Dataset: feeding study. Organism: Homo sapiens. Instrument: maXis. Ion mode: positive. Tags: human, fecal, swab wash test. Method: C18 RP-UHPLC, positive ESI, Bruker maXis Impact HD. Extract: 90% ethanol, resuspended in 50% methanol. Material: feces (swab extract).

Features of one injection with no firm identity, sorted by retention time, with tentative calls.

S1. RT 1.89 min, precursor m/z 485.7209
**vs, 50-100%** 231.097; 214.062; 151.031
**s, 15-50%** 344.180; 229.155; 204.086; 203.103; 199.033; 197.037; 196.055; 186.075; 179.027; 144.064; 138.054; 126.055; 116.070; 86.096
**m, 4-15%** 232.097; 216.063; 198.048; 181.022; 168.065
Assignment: Low-mass fragments fit 116.070 C5H10NO2+, 86.096 C5H12N+. Commonly read as 86.096 (leucine or isoleucine immonium), though other structures fit.

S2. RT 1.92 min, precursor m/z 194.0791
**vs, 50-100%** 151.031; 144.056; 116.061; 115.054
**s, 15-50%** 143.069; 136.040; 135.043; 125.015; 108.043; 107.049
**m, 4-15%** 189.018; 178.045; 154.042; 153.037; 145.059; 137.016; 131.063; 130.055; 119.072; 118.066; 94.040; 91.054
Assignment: Ion formula C8H13NNaO3+; adduct and structure open. Another ion of the same compound would help confirm this. Some main peaks are unassigned, so the spectrum may be mixed.

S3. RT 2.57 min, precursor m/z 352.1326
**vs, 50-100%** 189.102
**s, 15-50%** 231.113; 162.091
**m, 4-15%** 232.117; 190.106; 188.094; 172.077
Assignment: Candidate ion formulas, none certain: C16H22N3O4S+ (100% of fragment height).

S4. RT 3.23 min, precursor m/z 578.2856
**vs, 50-100%** 578.284 [C24H41N7NaO8+ (precursor)]
**s, 15-50%** 215.106; 187.109
**m, 4-15%** 560.276 [C24H39N7NaO7+ (loss of H2O)]; 534.261; 481.231; 437.205; 344.149; 338.174; 334.179; 243.136; 215.143 [C15H19O+]; 188.111
**w, 0-4%** 535.262; 457.243; 384.184; 345.152; 315.149; 235.118; 138.056 [C7H8NO2+]; 136.077 [C8H10NO+]; 126.057 [C6H8NO2+]
Assignment: Ion formula probably C24H41N7NaO8+. Another ion of the same compound would help confirm this.

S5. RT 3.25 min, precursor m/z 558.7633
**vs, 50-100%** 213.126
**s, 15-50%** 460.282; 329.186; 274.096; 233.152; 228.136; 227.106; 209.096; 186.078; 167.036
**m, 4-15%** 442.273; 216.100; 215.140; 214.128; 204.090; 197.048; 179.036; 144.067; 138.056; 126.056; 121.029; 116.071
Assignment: Low-mass fragments fit 126.056 C6H8NO2+, 116.071 C5H10NO2+.

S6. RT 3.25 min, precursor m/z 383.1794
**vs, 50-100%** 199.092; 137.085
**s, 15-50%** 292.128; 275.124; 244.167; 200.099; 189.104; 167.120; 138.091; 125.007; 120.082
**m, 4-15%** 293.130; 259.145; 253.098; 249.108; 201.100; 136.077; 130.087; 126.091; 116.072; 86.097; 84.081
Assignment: Low-mass fragments fit 116.072 C5H10NO2+, 86.097 C5H12N+, 84.081 C5H10N+.

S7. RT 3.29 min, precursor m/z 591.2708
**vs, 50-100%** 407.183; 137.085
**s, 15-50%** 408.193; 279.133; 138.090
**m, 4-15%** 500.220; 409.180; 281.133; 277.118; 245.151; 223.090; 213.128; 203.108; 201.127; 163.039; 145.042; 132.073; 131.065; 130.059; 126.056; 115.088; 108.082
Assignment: Low-mass fragments fit 115.088 C5H11N2O+, 108.082 C7H10N+.

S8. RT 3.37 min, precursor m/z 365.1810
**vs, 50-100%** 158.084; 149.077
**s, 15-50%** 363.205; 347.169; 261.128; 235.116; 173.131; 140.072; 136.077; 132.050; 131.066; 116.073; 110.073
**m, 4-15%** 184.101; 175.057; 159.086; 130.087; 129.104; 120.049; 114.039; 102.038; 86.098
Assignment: Precursor loses H2O to 347.169.

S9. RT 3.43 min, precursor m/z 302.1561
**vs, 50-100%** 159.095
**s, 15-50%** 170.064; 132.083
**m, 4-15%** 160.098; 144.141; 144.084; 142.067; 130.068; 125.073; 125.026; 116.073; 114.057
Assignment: Candidate ion formulas, none certain: C13H24N3O3S+ (78% of fragment height).

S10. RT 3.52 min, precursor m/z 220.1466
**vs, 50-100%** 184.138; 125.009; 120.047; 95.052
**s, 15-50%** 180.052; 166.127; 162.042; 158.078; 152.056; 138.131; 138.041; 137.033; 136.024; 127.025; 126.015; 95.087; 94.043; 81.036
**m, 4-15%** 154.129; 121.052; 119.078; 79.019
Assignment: Low-mass fragments fit 95.087 C7H11+.

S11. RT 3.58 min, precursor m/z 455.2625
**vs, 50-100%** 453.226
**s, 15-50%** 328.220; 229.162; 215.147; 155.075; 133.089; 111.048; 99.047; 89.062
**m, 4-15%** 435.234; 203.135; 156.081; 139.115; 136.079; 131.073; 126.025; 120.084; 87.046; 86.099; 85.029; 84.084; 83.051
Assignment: Low-mass fragments fit 85.029 C4H5O2+.

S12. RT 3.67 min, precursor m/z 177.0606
**vs, 50-100%** 117.037 [C5H9OS+ (loss of C2H4O2)]; 89.041 [C4H9S+ (loss of C3H4O3)]
**s, 15-50%** 149.064 [C6H13O2S+ (loss of CO)]; 145.033 [C6H9O2S+ (loss of CH4O)]; 134.041; 106.044
**m, 4-15%** 171.041; 135.053; 132.049; 118.043; 105.037 [C4H9OS+ (loss of C3H4O2)]; 103.058 [C5H11S+ (loss of C2H2O3)]; 90.043; 63.028 [C2H7S+ (loss of C5H6O3)]
Assignment: C7H13O3S+; most likely C7H12O3S as [M+H]+. No structure assigned.

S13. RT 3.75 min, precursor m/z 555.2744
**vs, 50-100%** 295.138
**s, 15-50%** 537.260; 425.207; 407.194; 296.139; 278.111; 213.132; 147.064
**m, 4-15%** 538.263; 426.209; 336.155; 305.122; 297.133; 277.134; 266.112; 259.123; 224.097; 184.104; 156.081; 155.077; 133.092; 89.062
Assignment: Candidate ion formulas, none certain: C27H43N2O8S+ (94% of fragment height). Precursor loses H2O to 537.260.

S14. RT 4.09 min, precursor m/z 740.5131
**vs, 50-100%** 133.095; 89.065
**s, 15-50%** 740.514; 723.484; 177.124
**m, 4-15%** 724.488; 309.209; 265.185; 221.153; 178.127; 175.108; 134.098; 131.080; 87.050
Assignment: Precursor loses NH3 to 723.484. Low-mass fragments fit 131.080 C5H11N2O2+.

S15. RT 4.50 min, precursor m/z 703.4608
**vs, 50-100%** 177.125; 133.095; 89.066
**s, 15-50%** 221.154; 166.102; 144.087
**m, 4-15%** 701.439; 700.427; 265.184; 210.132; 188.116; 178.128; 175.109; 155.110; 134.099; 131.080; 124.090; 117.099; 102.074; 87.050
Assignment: Low-mass fragments fit 133.095 C5H13N2O2+, 131.080 C5H11N2O2+.

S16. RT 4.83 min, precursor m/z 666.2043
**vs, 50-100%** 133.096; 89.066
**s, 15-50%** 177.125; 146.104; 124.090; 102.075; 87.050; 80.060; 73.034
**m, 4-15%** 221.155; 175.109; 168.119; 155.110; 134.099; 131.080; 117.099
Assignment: Low-mass fragments fit 133.096 C5H13N2O2+, 131.080 C5H11N2O2+.

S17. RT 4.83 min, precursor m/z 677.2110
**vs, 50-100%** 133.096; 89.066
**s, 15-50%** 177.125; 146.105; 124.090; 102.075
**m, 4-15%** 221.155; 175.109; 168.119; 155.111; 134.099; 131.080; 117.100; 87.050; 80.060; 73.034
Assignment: Low-mass fragments fit 133.096 C5H13N2O2+, 131.080 C5H11N2O2+.

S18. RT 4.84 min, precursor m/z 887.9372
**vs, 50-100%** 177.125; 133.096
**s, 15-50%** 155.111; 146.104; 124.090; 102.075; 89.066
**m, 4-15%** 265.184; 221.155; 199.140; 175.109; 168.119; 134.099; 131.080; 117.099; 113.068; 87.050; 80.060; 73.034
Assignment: Low-mass fragments fit 133.096 C5H13N2O2+, 131.080 C5H11N2O2+.

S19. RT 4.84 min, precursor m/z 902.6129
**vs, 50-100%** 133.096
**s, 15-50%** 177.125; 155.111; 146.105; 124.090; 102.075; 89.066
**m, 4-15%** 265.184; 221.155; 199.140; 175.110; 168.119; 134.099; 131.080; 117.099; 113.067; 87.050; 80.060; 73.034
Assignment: Low-mass fragments fit 133.096 C5H13N2O2+, 131.080 C5H11N2O2+.

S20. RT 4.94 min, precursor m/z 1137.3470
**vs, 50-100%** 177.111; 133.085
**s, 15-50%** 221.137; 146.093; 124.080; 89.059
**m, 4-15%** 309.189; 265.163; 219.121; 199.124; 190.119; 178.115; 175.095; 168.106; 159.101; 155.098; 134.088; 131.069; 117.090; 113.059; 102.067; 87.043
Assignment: Low-mass fragments fit 89.059 C4H9O2+, 87.043 C4H7O2+. Commonly read as 89.059 (polyethylene glycol unit), though other structures fit.

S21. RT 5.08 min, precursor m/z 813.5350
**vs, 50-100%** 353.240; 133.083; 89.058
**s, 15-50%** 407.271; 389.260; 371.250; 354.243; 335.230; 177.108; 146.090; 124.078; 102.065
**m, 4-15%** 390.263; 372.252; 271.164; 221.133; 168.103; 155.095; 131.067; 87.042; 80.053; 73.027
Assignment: Low-mass fragments fit 146.090 C5H12N3O2+, 87.042 C4H7O2+, 73.027 C3H5O2+.

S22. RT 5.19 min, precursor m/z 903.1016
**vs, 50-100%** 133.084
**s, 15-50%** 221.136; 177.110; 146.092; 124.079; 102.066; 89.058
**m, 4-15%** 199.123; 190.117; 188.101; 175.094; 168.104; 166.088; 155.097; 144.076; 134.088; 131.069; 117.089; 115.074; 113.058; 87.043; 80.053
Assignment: Low-mass fragments fit 89.058 C4H9O2+, 87.043 C4H7O2+. Commonly read as 89.058 (polyethylene glycol unit), though other structures fit.
